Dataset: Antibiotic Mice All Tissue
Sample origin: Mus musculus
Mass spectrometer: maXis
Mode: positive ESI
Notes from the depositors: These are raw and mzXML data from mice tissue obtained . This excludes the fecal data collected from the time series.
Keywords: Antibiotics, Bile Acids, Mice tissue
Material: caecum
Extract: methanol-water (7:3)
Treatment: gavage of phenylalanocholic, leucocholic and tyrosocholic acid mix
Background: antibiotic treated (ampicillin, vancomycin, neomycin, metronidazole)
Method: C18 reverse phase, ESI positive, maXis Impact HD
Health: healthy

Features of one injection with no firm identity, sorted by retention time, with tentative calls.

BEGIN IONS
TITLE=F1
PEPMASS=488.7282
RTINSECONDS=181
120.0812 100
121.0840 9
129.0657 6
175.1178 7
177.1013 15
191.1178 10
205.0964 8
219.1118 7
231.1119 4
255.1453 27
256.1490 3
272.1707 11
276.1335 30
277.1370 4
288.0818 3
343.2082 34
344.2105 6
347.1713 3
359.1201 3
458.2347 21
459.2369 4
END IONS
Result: Low-mass fragments fit 129.0657 C5H9N2O2+, 120.0812 C8H10N+. Commonly read as 120.0812 (phenylalanine immonium), though other structures fit.

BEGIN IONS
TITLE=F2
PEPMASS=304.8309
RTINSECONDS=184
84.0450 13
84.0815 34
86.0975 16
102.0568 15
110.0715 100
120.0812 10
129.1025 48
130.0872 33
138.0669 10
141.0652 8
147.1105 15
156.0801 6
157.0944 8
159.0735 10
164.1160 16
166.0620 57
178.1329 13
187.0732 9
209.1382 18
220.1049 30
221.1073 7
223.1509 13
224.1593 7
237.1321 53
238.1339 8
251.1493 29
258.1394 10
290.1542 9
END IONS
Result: Low-mass fragments fit 84.0815 C5H10N+, 84.0450 C4H6NO+. Commonly read as 84.0815 (lysine or pipecolate immonium), though other structures fit.

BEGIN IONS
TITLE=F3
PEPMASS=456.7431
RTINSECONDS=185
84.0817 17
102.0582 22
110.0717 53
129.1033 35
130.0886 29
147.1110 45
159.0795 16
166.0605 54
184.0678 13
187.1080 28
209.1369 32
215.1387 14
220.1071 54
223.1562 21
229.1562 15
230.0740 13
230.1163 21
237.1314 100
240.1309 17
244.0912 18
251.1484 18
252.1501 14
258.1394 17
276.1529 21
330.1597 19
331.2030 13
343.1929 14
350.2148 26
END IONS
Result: No confident match or formula.

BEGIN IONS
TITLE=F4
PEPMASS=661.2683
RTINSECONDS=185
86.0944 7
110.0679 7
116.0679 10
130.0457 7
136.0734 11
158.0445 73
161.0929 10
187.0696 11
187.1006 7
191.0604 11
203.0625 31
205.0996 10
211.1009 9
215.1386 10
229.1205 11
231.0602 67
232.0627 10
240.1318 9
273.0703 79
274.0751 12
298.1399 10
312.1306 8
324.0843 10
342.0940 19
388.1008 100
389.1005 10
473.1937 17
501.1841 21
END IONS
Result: Tentative composition C26H41N6O14+. (p = 0.58).
Fragment ions: 473.1937: C24H29N2O8+; 388.1008: C16H20O11+•; 342.0940: C13H16N3O8+; 312.1306: C12H18N5O5+; 298.1399: C13H20N3O5+; 231.0602: C8H11N2O6+; 215.1386: C10H19N2O3+; 191.0604: C13H7N2+; 187.0696: C5H9N5O3+•; 161.0929: C6H13N2O3+; 158.0445: C6H8NO4+

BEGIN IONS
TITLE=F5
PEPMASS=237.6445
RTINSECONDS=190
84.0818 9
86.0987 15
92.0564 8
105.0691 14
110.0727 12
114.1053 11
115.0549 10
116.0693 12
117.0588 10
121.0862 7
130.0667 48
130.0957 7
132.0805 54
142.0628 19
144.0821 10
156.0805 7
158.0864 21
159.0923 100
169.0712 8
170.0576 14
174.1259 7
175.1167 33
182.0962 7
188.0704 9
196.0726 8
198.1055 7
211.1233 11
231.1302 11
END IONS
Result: Unassigned.

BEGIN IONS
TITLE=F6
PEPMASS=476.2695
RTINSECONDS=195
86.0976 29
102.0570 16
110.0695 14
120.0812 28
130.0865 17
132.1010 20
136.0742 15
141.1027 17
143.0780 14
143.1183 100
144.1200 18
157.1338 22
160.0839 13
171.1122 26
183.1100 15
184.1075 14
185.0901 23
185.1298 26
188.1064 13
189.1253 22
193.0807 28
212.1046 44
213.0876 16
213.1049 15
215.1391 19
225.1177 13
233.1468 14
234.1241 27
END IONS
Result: Low-mass fragments fit 157.1338 C8H17N2O+, 143.1183 C7H15N2O+, 141.1027 C7H13N2O+, 130.0865 C6H12NO2+, 120.0812 C8H10N+. Commonly read as 120.0812 (phenylalanine immonium), though other structures fit.

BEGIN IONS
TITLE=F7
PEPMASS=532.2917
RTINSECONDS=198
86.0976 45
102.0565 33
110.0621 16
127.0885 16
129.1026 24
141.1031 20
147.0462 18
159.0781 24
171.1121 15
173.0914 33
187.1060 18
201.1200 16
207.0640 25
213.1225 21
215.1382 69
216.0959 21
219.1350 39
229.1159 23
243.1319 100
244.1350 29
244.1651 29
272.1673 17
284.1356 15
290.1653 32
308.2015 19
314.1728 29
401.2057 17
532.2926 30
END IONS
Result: Low-mass fragments fit 173.0914 C7H13N2O3+, 129.1026 C6H13N2O+.

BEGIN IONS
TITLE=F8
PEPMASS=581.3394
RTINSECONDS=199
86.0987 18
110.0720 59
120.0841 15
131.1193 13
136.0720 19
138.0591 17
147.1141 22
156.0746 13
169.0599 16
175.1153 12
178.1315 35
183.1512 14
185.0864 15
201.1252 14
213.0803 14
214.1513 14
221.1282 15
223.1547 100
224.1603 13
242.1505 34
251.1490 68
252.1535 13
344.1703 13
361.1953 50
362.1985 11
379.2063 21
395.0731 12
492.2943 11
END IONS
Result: C26H45N8O7+; most likely C26H44N8O7 as [M+H]+. No structure assigned. A better scan would help confirm this. (p = 0.78).
Fragment ions: 492.2943: C23H38N7O5+ (C3H7NO2 lost); 242.1505: C11H20N3O3+; 221.1282: C12H17N2O2+; 201.1252: C12H15N3+•; 169.0599: C7H9N2O3+; 136.0720: C3H10N3O3+; 110.0720: C5H8N3+

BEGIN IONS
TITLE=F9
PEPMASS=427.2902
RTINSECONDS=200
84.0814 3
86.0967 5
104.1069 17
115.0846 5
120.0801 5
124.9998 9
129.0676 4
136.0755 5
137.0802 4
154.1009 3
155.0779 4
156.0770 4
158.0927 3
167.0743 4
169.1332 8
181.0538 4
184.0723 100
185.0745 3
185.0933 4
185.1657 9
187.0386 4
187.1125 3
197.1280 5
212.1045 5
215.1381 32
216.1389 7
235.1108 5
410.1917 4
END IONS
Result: Low-mass fragments fit 104.1069 C5H14NO+, 86.0967 C5H12N+. Commonly read as 104.1069 (choline), though other structures fit.

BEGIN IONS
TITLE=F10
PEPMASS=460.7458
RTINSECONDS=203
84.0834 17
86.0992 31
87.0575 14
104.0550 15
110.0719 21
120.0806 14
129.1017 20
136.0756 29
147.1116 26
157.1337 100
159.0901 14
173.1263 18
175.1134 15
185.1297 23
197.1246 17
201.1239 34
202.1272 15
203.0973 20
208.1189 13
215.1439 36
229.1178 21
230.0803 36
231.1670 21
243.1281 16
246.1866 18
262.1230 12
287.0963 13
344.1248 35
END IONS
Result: Low-mass fragments fit 157.1337 C8H17N2O+, 120.0806 C8H10N+.

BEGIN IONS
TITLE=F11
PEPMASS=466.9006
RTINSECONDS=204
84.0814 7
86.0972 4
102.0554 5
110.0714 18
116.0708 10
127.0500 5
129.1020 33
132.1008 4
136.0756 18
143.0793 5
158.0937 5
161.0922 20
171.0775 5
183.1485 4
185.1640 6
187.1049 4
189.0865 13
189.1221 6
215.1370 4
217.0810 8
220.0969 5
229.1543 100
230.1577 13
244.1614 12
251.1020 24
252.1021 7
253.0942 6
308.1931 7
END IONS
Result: Low-mass fragments fit 116.0708 C5H10NO2+, 84.0814 C5H10N+.

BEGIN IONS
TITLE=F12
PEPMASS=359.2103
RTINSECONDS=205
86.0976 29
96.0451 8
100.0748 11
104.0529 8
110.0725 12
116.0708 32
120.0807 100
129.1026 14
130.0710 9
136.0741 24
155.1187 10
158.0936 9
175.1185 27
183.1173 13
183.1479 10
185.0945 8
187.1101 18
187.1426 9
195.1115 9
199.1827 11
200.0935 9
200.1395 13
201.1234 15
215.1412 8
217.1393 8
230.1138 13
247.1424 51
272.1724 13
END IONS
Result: Low-mass fragments fit 155.1187 C8H15N2O+, 129.1026 C6H13N2O+, 120.0807 C8H10N+, 116.0708 C5H10NO2+, 96.0451 C5H6NO+. Commonly read as 120.0807 (phenylalanine immonium), though other structures fit.

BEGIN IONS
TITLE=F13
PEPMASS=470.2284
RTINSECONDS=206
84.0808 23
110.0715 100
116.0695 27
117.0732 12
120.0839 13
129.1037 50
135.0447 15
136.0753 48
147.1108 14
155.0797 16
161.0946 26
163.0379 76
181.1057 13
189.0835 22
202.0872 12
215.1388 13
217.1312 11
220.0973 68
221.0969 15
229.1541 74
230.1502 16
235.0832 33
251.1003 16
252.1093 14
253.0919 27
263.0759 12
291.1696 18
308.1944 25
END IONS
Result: Tentative composition C25H32N3O6+. A better scan would help confirm this. (p = 0.82).
Fragment ions: 291.1696: C16H23N2O3+; 252.1093: C12H16N2O4+•; 235.0832: C12H13NO4+•; 230.1502: C10H20N3O3+; 229.1541: C11H21N2O3+; 221.0969: C16H13O+; 220.0973: C12H14NO3+; 215.1388: C10H19N2O3+; 202.0872: C12H12NO2+; 163.0379: C9H7O3+; 161.0946: C9H11N3+•; 136.0753: C8H10NO+; 135.0447: C8H7O2+; 116.0695: C5H10NO2+; 110.0715: C5H8N3+; 84.0808: C5H10N+
Chance of each structure for C25H31N3O6 [M+H]+: Di-caffeoyl-spermidine, O=C(C=Cc1ccc(O)c(O)c1)NCCCCNCCCNC(=O)C=Cc1ccc(O)c(O)c1 (0.06); NCCCCN(CCCNC(=O)C=Cc1ccc(O)c(O)c1)C(=O)C=Cc1ccc(O)c(O)c1 (0.04); COc1cc2c(cc1OC)CN(C(=O)NC(C(=O)NCc1ccc3c(c1)OCO3)C(C)C)CC2 (0.03); NCCCCNCCCN(C(=O)C=Cc1ccc(O)c(O)c1)C(=O)C=Cc1ccc(O)c(O)c1 (0.03); not listed (0.84)

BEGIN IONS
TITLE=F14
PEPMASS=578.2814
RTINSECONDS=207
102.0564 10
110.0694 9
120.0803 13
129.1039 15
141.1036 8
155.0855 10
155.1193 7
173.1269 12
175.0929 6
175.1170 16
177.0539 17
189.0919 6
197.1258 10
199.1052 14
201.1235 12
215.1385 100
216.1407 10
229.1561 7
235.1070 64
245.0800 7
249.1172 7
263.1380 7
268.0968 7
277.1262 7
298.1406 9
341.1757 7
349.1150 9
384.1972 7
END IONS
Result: Low-mass fragments fit 155.0855 C12H11+, 120.0803 C8H10N+.

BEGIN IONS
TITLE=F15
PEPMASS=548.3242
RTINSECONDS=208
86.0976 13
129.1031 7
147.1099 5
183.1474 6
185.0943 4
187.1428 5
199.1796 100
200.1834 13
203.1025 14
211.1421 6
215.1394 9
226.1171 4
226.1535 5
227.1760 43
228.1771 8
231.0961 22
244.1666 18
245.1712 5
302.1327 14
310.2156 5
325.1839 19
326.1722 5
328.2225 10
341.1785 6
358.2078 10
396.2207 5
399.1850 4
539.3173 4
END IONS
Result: Tentative composition C27H50NO8S+. This spectrum alone may not be enough to confirm it. Much of the strong signal is not assigned to this ion.
